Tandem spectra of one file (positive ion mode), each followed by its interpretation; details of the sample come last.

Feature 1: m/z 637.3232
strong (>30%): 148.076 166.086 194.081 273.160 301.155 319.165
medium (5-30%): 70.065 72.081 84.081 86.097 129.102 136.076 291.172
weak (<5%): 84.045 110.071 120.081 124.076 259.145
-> Main product ions: 319.165 C17H23N2O4+, 301.155 C17H21N2O3+, 273.160 C16H21N2O2+, 194.081 C10H12NO3+, 166.086 C9H12NO2+, 148.076 C9H10NO+. Best ion formula, uncertain: C34H45N4O8+. RT = 3.5 min

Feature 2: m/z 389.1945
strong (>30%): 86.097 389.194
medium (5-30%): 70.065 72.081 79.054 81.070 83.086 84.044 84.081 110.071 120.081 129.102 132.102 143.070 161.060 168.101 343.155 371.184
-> Candidate ion formulas, none certain: C21H26N4NaO2+ (100% of fragment height). Losses from the precursor: H2O to 371.184. Small ions: 120.081 C8H10N+, 86.097 C5H12N+, 70.065 C4H8N+. Possible markers: 120.081 (phenylalanine immonium), 86.097 (leucine or isoleucine immonium), 70.065 (proline immonium). RT = 3.6 min

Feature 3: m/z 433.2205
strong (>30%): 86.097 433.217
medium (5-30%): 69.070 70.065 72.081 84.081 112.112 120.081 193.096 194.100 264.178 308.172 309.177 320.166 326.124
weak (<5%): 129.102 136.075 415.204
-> Small ions: 120.081 C8H10N+, 86.097 C5H12N+, 70.065 C4H8N+. Possible markers: 120.081 (phenylalanine immonium), 86.097 (leucine or isoleucine immonium), 70.065 (proline immonium). RT = 3.6 min

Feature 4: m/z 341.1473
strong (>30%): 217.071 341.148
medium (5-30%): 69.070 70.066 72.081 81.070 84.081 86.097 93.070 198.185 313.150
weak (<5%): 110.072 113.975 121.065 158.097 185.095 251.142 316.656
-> Best ion formula, uncertain: C17H22N2NaO4+. A better scan would help confirm this. RT = 3.6 min

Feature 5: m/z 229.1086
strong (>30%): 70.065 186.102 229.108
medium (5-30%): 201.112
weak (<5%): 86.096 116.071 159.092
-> Best ion formula, uncertain: C12H13N4O+. A better scan would help confirm this. RT = 3.6 min.
Candidates for C12H12N4O [M+H]+, with the chance of each: CC1(C)CC2(C)OC(=N)C1(C#N)C2(C#N)C#N: 0.25 | other: 0.75

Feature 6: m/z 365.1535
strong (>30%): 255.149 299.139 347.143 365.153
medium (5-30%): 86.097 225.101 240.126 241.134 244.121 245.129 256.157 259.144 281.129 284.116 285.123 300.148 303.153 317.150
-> Candidate ion formulas, none certain: C18H25N2O4S+ (97% of fragment height). If right, neutral C18H24N2O4S, [M+H]+. Assuming C18H25N2O4S+: assigned ions: 299.139 C17H19N2O3+, 255.149 C16H19N2O+. Losses from the precursor: H2O to 347.143, CH4S to 317.150. RT = 3.6 min

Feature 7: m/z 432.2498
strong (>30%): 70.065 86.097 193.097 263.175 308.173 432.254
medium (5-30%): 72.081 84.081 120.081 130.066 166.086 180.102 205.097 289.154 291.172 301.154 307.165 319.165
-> Candidate ion formulas, none certain: C23H34N3O5+ (91% of fragment height). If right, neutral C23H33N3O5, [M+H]+. Assuming C23H34N3O5+: main product ions: 193.097 C10H13N2O2+, 86.097 C5H12N+, 70.065 C4H8N+. RT = 3.6 min

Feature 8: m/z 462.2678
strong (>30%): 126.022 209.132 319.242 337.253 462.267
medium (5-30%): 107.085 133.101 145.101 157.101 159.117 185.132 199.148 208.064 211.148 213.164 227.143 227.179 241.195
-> Assigned ions: 337.253 C24H33O+, 319.242 C24H31+, 227.143 C16H19O+, 209.132 C16H17+, 208.064 C7H14NO4S+, 126.022 C2H8NO3S+. Best ion formula, uncertain: C26H40NO4S+. RT = 3.6 min

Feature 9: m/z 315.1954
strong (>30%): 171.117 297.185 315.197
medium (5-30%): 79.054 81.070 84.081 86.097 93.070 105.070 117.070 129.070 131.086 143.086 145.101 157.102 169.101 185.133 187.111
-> Losses from the precursor: H2O to 297.185. Small ions: 171.117 C13H15+, 143.086 C11H11+, 131.086 C10H11+. RT = 3.6 min

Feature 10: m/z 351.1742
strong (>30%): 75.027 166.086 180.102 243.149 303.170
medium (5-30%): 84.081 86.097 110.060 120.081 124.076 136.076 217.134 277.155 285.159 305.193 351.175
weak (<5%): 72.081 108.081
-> Candidate ion formulas, none certain: C18H27N2O3S+ (97% of fragment height). Losses from the precursor: CH4S to 303.170. Small ions: 124.076 C7H10NO+, 120.081 C8H10N+, 110.060 C6H8NO+. RT = 3.6 min

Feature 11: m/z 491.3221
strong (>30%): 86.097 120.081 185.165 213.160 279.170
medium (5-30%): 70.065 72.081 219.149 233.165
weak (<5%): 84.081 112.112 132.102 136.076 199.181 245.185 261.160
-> Assigned ions: 185.165 C10H21N2O+, 120.081 C8H10N+, 86.097 C5H12N+. Tentatively CC(C)CC(N)C(=O)NC(CC(C)C)C(=O)NC(C(=O)NC(Cc1ccccc1)C(=O)O)C(C)C or a related isomer (C26H42N4O5, [M+H]+). RT = 3.7 min

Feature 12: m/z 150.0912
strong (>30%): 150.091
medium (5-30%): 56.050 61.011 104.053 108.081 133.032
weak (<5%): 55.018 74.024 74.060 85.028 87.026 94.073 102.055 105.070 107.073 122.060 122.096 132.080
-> Main product ions: 108.081 C7H10N+, 56.050 C3H6N+, 55.018 C3H3O+. Ion C9H12NO+, likely [M+H]+ of C9H11NO; structure open. RT = 3.7 min

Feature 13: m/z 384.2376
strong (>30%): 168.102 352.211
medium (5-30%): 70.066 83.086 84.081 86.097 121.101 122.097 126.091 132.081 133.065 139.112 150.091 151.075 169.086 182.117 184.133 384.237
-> Peaks explained: 352.211 C19H30NO5+, 168.102 C9H14NO2+. Best ion formula, uncertain: C20H34NO6+. RT = 3.7 min.
Candidates for C20H33NO6 [M+H]+, with the chance of each: COC1(C)OC2C(CN(C(=O)OC(C)(C)C)C3(CC3)C2C(C)=O)OC1(C)C: 0.15 | COC1(C)OC2C(CN(C(=O)OC(C)(C)C)C3(CC3)C2CC=O)OC1(C)C: 0.07 | other: 0.78

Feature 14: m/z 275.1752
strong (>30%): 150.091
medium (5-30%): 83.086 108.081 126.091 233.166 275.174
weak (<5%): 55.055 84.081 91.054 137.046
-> Assigned ions: 233.166 C14H21N2O+, 150.091 C9H12NO+, 126.091 C7H12NO+, 108.081 C7H10N+, 83.086 C6H11+. Ion C16H23N2O2+, likely [M+H]+ of C16H22N2O2; structure open. RT = 3.7 min

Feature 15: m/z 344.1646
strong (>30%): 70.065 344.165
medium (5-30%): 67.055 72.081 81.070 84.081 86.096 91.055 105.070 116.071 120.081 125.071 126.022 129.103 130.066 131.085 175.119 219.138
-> Candidate ion formulas, none certain: C23H22NO2+ (73% of fragment height). Assuming C23H22NO2+: fragment formulas: 86.096 C5H12N+, 84.081 C5H10N+, 70.065 C4H8N+. RT = 3.7 min

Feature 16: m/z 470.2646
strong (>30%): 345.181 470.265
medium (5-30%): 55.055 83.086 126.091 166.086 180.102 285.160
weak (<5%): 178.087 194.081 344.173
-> Best ion formula, uncertain: C26H36N3O5+. Possibly formed in the source. RT = 3.7 min

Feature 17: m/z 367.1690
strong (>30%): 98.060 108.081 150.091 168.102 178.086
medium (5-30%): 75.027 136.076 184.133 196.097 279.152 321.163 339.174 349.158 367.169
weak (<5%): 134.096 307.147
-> Assigned ions: 168.102 C9H14NO2+, 150.091 C9H12NO+, 98.060 C5H8NO+. Best ion formula, uncertain: C18H27N2O4S+. RT = 3.7 min

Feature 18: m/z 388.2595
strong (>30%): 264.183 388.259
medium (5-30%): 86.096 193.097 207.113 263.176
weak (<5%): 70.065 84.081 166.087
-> Candidate ion formulas, none certain: C22H34N3O3+ (91% of fragment height). If right, neutral C22H33N3O3, [M+H]+. Assuming C22H34N3O3+: fragments: 263.176 C15H23N2O2+, 207.113 C11H15N2O2+, 193.097 C10H13N2O2+, 86.096 C5H12N+. RT = 3.7 min

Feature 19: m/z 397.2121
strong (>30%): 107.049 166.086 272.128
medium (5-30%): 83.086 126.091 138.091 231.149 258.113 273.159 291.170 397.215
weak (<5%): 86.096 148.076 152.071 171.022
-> Best ion formula, uncertain: C23H29N2O4+. RT = 3.8 min

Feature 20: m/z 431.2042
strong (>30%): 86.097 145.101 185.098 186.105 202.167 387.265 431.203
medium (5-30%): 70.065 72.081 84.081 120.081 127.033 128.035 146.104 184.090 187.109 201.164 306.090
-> Small ions: 145.101 C11H13+, 86.097 C5H12N+, 70.065 C4H8N+. Possible markers: 86.097 (leucine or isoleucine immonium), 70.065 (proline immonium). RT = 3.8 min

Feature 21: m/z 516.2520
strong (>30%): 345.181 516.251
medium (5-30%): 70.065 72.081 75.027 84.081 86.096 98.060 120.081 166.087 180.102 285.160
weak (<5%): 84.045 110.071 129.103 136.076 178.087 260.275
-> Candidate ion formulas, none certain: C27H38N3O5S+ (94% of fragment height). Small ions: 166.087 C9H12NO2+, 98.060 C5H8NO+, 86.096 C5H12N+. Possible markers: 86.096 (leucine or isoleucine immonium). RT = 3.8 min

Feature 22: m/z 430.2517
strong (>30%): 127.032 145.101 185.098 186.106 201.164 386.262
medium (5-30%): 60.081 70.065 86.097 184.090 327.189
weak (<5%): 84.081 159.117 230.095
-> Candidate ion formulas, none certain: C24H36N3O2S+ (100% of fragment height). Losses from the precursor: CO2 to 386.262. Small ions: 145.101 C11H13+, 86.097 C5H12N+, 70.065 C4H8N+. Possible markers: 86.097 (leucine or isoleucine immonium). RT = 3.8 min

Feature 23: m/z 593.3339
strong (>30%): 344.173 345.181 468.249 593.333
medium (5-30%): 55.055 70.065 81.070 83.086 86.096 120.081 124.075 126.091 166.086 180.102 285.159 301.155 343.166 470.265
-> Fragment formulas: 470.265 C26H36N3O5+, 468.249 C26H34N3O5+, 345.181 C19H25N2O4+, 180.102 C10H14NO2+, 166.086 C9H12NO2+, 86.096 C5H12N+. Tentatively Urobilinogen, CCC1=C(C)C(Cc2[nH]c(Cc3[nH]c(CC4NC(=O)C(C)=C4CC)c(C)c3CCC(=O)O)c(CCC(=O)O)c2C)NC1=O (C33H44N4O6, [M+H]+). Likely class: Tetrapyrroles and derivatives. RT = 3.8 min.
Candidates for C33H44N4O6 [M+H]+, with the chance of each: Urobilinogen, CCC1=C(C)C(Cc2[nH]c(Cc3[nH]c(CC4NC(=O)C(C)=C4CC)c(C)c3CCC(=O)O)c(CCC(=O)O)c2C)NC1=O: 0.52 | other: 0.48

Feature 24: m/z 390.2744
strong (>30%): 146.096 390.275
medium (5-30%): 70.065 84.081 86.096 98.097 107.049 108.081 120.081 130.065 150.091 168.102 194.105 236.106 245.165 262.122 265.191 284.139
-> Candidate ion formulas, none certain: C22H36N3O3+ (79% of fragment height). Small ions: 146.096 C10H12N+, 130.065 C9H8N+, 107.049 C7H7O+. Possible markers: 130.065 (indole methylene). RT = 3.9 min

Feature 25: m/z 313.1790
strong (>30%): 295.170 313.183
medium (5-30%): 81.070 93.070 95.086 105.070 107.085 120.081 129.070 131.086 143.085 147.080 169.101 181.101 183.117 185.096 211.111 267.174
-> Losses from the precursor: CH2O2 to 267.174. Small ions: 120.081 C8H10N+, 107.085 C8H11+, 81.070 C6H9+. Possible markers: 120.081 (phenylalanine immonium). RT = 3.9 min

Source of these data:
Source given for the study: environmental samples
Mass spectrometer: Q Exactive
Preparation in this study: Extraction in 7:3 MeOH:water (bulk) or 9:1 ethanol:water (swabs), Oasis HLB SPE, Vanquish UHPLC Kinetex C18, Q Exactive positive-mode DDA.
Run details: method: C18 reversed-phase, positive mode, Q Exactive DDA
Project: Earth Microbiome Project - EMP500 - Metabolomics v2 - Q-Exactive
